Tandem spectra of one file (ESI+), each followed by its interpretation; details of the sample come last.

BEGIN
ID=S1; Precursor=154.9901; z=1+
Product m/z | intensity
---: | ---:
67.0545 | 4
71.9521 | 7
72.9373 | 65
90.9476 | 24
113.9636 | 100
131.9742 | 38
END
Reads as inorganic or metal-containing ion. (p = 0.80). Elutes at 275 s.

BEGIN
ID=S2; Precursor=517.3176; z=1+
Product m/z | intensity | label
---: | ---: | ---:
81.0698 | 10 | C6H9+
95.0854 | 19 | C7H11+
105.0700 | 23 | C8H9+
107.0857 | 9 | C8H11+
111.0805 | 23 | C7H11O+
112.1121 | 29 | 
116.0708 | 9 | 
119.0857 | 20 | C9H11+
121.1012 | 19 | C9H13+
133.1013 | 16 | C10H13+
147.1171 | 10 | C11H15+
159.1169 | 18 | C12H15+
161.1331 | 16 | C12H17+
162.1120 | 46 | 
173.1325 | 28 | C13H17+
175.1481 | 100 | C13H19+
187.1478 | 10 | C14H19+
188.0704 | 37 | 
191.1426 | 14 | C13H19O+
217.1591 | 29 | C15H21O+
219.1377 | 31 | C14H19O2+
221.1532 | 10 | C14H21O2+
237.1483 | 63 | C14H21O3+
259.1805 | 27 | 
260.1833 | 26 | 
288.1771 | 10 | 
310.1783 | 29 | C17H26O5+•
382.2009 | 17 | 
END
Likely formula C30H44O7 ([M+H]+, ion C30H45O7+). This scan alone may not settle the call. (p = 0.76). Elutes at 279 s.

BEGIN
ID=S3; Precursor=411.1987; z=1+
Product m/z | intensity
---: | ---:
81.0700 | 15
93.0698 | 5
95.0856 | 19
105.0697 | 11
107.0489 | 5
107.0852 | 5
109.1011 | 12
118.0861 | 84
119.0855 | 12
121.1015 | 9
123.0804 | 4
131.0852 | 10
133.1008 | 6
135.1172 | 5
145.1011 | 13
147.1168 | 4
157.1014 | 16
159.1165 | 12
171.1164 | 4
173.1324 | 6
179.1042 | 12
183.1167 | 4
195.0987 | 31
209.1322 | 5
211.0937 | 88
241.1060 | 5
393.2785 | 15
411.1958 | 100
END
Small ions: 173.1324 C13H17+, 159.1165 C12H15+, 157.1014 C12H13+, 145.1011 C11H13+, 135.1172 C10H15+, 133.1008 C10H13+, 131.0852 C10H11+, 121.1015 C9H13+, 119.0855 C9H11+, 118.0861 C5H12NO2+, 109.1011 C8H13+, 107.0852 C8H11+, 105.0697 C8H9+, 95.0856 C7H11+, 93.0698 C7H9+, 81.0700 C6H9+. Elutes at 280 s.

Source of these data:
Organism: Mus musculus
Instrument: Q Exactive
Sleep: sleep deprivation
Treatment: MV
Strain: C57BL/6N
Time: post stress
Extract: methanol-water (1:1)
Latitude and longitude as deposited: 42.06 N, 87.67 W
Method: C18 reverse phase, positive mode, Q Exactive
Material: stool
Dataset: ONR Primary - Stool
MassIVE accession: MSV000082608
